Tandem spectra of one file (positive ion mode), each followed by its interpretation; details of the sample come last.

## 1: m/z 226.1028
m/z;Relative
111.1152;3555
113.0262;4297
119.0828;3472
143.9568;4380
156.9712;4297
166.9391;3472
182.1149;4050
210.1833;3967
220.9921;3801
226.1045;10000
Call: Ion formula probably C9H17NNaO4+. This ion alone may not settle the call. Much of the strong signal is not assigned to this ion. Retention 2.9 min.

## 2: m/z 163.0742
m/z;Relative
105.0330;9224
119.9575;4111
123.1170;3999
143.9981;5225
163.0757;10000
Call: Ion formula probably C10H11O2+. Retention 6.3 min.

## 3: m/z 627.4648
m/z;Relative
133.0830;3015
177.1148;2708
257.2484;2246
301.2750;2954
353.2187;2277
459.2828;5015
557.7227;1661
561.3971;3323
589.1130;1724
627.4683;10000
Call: Ion formula probably C32H67O11+. Much of the strong signal is not assigned to this ion. Retention 6.8 min.

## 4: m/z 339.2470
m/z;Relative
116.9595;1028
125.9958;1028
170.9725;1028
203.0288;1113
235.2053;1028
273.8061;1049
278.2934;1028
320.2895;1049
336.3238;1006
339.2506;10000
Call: Ion formula probably C18H36NaO4+. This ion alone may not settle the call. Retention 7.0 min.

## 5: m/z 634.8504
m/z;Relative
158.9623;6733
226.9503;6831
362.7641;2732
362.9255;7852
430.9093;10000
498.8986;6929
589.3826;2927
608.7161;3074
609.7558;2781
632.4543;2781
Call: Likely inorganic or metal-containing ion. (p = 0.65). Retention 9.6 min.

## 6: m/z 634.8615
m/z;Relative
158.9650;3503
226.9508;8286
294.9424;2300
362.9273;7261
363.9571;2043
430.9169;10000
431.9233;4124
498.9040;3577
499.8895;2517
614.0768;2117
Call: Likely inorganic or metal-containing ion. (p = 0.65). Retention 9.8 min.

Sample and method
Organism: Homo sapiens
Instrument: maXis
Preparation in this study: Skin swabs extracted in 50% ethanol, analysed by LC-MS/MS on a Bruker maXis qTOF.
Sample: material: facial skin swab; time: day 2
Dataset: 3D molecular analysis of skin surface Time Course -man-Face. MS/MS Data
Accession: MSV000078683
